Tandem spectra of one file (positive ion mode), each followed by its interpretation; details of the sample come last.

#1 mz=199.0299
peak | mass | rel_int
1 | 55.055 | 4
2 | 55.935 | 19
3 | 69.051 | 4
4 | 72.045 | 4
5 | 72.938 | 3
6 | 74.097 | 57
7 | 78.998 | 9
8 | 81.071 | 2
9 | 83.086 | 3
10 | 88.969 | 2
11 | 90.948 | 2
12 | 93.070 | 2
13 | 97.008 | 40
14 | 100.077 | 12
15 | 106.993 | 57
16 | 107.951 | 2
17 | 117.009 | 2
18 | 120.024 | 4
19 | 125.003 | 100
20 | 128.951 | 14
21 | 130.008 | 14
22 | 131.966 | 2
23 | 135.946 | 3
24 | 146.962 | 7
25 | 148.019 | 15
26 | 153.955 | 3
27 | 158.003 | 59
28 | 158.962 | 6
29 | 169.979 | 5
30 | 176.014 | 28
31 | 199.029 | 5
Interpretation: Unassigned. Retention 11.1 min.

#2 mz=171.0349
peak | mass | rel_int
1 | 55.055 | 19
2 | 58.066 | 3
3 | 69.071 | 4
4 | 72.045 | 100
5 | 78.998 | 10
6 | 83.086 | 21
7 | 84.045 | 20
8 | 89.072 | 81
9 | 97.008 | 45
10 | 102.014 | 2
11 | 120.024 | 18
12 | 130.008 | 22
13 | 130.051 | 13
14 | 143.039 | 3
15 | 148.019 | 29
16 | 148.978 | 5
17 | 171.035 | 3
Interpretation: Small ions: 84.045 C4H6NO+, 55.055 C4H7+. Often a marker: 84.045 (glutamate or glutamine fragment); isomers are possible. Retention 11.2 min.

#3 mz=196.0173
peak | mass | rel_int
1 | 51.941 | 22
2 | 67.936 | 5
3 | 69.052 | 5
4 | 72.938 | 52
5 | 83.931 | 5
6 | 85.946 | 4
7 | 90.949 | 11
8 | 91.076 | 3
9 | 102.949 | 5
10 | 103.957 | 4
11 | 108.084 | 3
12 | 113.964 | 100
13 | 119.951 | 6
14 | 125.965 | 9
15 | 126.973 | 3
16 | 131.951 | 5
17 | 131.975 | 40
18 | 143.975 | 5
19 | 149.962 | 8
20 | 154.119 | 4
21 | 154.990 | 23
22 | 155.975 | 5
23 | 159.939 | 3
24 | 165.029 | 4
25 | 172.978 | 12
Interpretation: Likely inorganic or metal-containing ion. (p = 0.80). Retention 11.2 min.

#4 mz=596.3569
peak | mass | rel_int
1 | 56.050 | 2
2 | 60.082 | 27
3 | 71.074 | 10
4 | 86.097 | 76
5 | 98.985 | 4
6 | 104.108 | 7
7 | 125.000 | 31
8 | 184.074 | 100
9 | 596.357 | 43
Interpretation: Probably PC 20:1;O2, C28H54NO10P, as [M+H]+. (p = 0.78). Retention 11.2 min.
Assigned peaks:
m/z 60.082 C3H10N+
m/z 86.097 C5H12N+
m/z 98.985 H4O4P+
m/z 104.108 C5H14NO+
m/z 125.000 C2H6O4P+
m/z 184.074 C5H15NO4P+
m/z 596.357 C28H55NO10P+ precursor

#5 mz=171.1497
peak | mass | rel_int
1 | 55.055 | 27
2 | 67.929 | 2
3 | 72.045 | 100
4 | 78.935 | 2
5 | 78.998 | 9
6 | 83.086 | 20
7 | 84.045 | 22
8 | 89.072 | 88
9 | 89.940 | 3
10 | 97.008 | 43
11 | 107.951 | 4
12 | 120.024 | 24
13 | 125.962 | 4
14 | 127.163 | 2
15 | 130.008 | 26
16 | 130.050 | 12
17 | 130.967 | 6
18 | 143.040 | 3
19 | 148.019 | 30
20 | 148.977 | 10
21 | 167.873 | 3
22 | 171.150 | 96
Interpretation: C9H19N2O+; most likely C9H18N2O as [M+H]+. No structure assigned. (p = 0.79). Retention 11.2 min.
Structure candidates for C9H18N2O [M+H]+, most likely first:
3-Cyclohexyl-1,1-dimethylurea, CN(C)C(=O)NC1CCCCC1 (43%)
none of these (57%)
Assigned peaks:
m/z 55.055 C4H7+
m/z 72.045 C3H6NO+ loss of C6H13N
m/z 83.086 C6H11+ loss of C3H8N2O
m/z 84.045 C4H6NO+ loss of C5H13N
m/z 89.072 C3H9N2O+ loss of C6H10
m/z 171.150 C9H19N2O+ precursor

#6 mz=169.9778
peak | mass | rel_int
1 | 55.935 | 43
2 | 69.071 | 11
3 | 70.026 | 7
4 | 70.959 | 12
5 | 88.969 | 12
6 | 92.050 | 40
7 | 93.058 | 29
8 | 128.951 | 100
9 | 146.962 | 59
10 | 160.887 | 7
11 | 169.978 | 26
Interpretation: Likely inorganic or metal-containing ion. (p = 0.80). Retention 11.3 min.

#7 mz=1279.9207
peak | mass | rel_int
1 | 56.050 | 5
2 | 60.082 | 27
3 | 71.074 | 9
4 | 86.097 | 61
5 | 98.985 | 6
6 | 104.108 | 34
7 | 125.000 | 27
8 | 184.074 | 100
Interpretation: Small ions: 104.108 C5H14NO+, 86.097 C5H12N+, 60.082 C3H10N+, 56.050 C3H6N+. Often a marker: 104.108 (choline); isomers are possible. Retention 11.3 min.

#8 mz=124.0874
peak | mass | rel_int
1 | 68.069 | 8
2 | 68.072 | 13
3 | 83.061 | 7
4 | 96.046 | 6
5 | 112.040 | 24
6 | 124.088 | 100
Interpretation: Tentative composition C6H10N3+. This scan alone may not settle the call. Retention 11.3 min.

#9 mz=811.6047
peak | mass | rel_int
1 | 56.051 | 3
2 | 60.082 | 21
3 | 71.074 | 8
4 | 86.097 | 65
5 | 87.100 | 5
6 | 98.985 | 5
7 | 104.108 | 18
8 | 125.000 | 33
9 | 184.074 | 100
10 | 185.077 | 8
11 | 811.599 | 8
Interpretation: Probably PC 38:4, C46H84NO8P, as [M+H]+. The selected precursor is its M+1 isotope peak. (p = 0.86). Retention 11.3 min.

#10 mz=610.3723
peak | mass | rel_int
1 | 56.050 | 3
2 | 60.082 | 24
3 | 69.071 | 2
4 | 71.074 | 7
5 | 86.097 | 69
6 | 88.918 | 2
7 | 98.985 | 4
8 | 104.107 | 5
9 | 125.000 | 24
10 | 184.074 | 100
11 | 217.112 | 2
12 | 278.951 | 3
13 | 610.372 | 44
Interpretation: Tentatively the lipid PC 21:1;O2 (C29H56NO10P, [M+H]+). (p = 0.97). Retention 11.4 min.
Assigned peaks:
m/z 60.082 C3H10N+
m/z 86.097 C5H12N+
m/z 98.985 H4O4P+
m/z 104.107 C5H14NO+
m/z 125.000 C2H6O4P+
m/z 184.074 C5H15NO4P+
m/z 610.372 C29H57NO10P+ precursor

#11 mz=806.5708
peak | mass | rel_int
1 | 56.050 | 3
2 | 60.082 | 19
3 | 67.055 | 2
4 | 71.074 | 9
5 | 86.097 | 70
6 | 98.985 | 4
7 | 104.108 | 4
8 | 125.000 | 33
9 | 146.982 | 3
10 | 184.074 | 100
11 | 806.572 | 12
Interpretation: Probably PC 38:6, C46H80NO8P, as [M+H]+. (p = 0.81). Retention 11.4 min.
Assigned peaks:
m/z 60.082 C3H10N+
m/z 86.097 C5H12N+
m/z 125.000 C2H6O4P+
m/z 184.074 C5H15NO4P+
m/z 806.572 C46H81NO8P+ precursor

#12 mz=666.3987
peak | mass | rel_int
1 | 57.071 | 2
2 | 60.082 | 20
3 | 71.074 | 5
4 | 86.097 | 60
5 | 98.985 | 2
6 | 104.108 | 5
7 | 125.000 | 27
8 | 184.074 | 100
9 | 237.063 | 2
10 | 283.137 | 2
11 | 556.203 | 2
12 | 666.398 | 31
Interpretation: Probably PC 24:2;O3, C32H60NO11P, as [M+H]+. (p = 0.71). Retention 11.4 min.
Assigned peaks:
m/z 60.082 C3H10N+
m/z 86.097 C5H12N+
m/z 104.108 C5H14NO+
m/z 125.000 C2H6O4P+
m/z 184.074 C5H15NO4P+
m/z 666.398 C32H61NO11P+ precursor

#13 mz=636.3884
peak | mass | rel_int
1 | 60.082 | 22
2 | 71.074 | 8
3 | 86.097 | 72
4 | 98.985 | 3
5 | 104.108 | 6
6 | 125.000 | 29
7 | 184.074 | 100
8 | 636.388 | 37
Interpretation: Tentative composition C31H59NO10P+. Retention 11.5 min.
Assigned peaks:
m/z 60.082 C3H10N+
m/z 86.097 C5H12N+
m/z 104.108 C5H14NO+
m/z 125.000 C2H6O4P+
m/z 184.074 C5H15NO4P+
m/z 636.388 C31H59NO10P+ precursor

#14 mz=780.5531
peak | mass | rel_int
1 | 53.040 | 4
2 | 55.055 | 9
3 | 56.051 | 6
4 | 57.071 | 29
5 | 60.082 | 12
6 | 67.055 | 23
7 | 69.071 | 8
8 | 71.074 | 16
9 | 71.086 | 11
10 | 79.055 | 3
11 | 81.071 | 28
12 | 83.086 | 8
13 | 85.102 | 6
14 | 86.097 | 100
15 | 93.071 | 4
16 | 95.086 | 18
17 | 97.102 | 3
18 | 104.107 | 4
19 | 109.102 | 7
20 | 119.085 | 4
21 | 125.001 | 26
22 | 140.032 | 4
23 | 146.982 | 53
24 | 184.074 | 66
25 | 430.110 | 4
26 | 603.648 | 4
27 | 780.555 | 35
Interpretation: Probably PC 34:2, C42H80NO8P, as [M+Na]+. Another ion of the same compound would help confirm this. (p = 0.87). Retention 11.5 min.
Assigned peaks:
m/z 55.055 C4H7+
m/z 56.051 C3H6N+
m/z 57.071 C4H9+
m/z 60.082 C3H10N+
m/z 67.055 C5H7+
m/z 69.071 C5H9+
m/z 71.086 C5H11+
m/z 81.071 C6H9+
m/z 83.086 C6H11+
m/z 85.102 C6H13+
m/z 86.097 C5H12N+
m/z 93.071 C7H9+
m/z 95.086 C7H11+
m/z 109.102 C8H13+
m/z 146.982 C2H5NaO4P+
m/z 780.555 C42H80NNaO8P+ precursor

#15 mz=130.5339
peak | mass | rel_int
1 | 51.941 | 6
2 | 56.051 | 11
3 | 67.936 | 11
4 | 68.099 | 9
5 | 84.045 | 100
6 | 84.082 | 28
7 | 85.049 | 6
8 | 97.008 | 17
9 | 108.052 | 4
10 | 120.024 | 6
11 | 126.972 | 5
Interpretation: Unassigned. Retention 11.5 min.

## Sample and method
Source: Mus musculus domesticus
MS platform: Q Exactive
Material: serum
Project: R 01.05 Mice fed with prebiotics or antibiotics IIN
